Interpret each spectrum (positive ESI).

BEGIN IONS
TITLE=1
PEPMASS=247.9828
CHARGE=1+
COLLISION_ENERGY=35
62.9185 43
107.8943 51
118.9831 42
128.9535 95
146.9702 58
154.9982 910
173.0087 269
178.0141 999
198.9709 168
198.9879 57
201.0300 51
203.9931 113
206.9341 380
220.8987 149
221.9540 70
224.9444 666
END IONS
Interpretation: By mass alone: 173.0087 C6H5O6+. No formula scored well. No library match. The spectrum may be mixed. RT 20.9 min.

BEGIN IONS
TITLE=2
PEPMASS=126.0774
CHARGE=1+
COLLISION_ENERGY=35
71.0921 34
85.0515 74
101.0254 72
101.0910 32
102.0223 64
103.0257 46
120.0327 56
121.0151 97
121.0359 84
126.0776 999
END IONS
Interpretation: The ion is C4H8N5+. The spectrum may be mixed. RT 20.9 min.

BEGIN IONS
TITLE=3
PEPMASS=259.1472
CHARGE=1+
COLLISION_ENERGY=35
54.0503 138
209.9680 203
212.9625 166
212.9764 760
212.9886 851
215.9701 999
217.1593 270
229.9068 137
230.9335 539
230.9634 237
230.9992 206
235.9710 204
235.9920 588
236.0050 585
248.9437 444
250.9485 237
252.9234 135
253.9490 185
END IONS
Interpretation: Reads as inorganic or metal-containing ion. This scan alone may not settle the call. RT 21.0 min.

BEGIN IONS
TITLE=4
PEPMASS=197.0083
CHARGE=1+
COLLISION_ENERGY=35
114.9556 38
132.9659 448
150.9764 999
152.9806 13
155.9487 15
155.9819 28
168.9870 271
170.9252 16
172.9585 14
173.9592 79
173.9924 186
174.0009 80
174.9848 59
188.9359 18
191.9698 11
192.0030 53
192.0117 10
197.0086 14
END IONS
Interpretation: Reads as inorganic or metal-containing ion. RT 21.0 min.

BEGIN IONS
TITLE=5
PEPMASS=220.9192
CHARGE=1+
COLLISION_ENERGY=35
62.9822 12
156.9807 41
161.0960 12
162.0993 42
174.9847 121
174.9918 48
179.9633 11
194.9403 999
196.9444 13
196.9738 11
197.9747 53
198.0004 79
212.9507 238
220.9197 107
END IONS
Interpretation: Reads as inorganic or metal-containing ion. The spectrum may be mixed. RT 21.0 min.

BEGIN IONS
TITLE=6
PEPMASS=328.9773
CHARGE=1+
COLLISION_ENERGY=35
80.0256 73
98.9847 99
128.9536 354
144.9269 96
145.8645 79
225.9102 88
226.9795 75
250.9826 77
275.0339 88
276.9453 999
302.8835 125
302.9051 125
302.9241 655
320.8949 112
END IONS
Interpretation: Reads as inorganic or metal-containing ion. RT 21.0 min.

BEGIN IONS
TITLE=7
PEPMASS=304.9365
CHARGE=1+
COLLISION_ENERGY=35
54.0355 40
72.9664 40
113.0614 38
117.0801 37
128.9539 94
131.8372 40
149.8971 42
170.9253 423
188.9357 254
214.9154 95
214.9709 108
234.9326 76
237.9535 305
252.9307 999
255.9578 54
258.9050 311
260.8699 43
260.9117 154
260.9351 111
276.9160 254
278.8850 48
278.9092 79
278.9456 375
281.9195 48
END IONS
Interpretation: Reads as inorganic or metal-containing ion. RT 21.0 min.

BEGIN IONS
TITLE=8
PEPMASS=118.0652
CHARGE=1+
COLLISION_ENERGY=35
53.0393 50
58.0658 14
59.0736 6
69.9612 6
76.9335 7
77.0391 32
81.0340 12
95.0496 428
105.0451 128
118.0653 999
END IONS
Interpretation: Ion formula probably C8H8N+. RT 21.0 min.

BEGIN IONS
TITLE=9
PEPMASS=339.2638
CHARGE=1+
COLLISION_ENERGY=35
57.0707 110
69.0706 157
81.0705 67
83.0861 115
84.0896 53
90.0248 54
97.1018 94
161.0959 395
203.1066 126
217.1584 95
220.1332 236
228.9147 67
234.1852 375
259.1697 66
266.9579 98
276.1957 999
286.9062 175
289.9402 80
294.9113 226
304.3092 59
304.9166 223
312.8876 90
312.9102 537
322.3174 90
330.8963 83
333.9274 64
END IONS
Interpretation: By mass alone: 97.1018 C7H13+, 83.0861 C6H11+, 81.0705 C6H9+. No formula scored well. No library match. RT 21.0 min.

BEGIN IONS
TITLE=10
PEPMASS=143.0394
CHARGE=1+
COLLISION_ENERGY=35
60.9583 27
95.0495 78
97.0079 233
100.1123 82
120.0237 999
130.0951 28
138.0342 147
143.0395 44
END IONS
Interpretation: By mass alone: 95.0495 C6H7O+. No formula scored well. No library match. RT 21.1 min.

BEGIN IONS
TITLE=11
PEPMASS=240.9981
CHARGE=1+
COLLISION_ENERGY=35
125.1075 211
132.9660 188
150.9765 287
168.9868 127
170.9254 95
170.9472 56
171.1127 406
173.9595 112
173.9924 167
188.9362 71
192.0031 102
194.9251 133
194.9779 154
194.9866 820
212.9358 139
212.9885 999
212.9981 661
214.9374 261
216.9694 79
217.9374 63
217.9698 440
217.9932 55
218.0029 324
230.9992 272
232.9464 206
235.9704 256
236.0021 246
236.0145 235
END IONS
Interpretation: No formula scored well. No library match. The spectrum may be mixed. RT 21.1 min.

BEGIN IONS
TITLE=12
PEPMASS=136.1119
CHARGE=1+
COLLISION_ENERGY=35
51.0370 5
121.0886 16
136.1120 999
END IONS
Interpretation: The ion is C9H14N+. This scan alone may not settle the call. RT 21.1 min.

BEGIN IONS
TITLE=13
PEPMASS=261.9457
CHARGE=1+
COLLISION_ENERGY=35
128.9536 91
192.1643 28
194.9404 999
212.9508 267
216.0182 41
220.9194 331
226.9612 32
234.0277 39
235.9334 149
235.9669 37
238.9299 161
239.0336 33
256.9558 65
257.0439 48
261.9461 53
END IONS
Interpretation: Reads as inorganic or metal-containing ion. RT 21.1 min.

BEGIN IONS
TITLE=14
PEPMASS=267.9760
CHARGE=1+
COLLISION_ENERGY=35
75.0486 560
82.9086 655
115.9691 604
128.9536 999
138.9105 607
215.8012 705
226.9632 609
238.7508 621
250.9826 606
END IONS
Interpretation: Reads as inorganic or metal-containing ion. RT 21.1 min.

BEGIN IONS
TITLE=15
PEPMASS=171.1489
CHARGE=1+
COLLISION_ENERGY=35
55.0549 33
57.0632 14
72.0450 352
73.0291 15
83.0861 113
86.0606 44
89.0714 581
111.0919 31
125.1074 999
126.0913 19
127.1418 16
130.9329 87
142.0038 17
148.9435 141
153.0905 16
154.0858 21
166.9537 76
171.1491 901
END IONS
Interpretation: Mass differences fit C2H6O to 125.1074. Likely formula C9H18N2O ([M+H]+, ion C9H19N2O+). This scan alone may not settle the call. The spectrum may be mixed. RT 21.1 min.
Candidates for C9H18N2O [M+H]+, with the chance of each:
- 3-Cyclohexyl-1,1-dimethylurea, CN(C)C(=O)NC1CCCCC1, p=0.14
- something else, p=0.86

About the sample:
Mass spectrometer: Q Exactive
Preparation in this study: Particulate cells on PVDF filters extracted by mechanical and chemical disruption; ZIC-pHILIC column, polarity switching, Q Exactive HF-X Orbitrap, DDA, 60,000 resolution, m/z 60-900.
Latitude and longitude as deposited: 48.15 N, 123.01 W
Setting: Puget Sound seawater, 8 m depth, summer
Treatment: 13C7,15N-labelled homarine
Time: 6 hours
Material: marine particulate matter on filter
Method: HILIC positive mode DDA
Dose: 90 nM
Title: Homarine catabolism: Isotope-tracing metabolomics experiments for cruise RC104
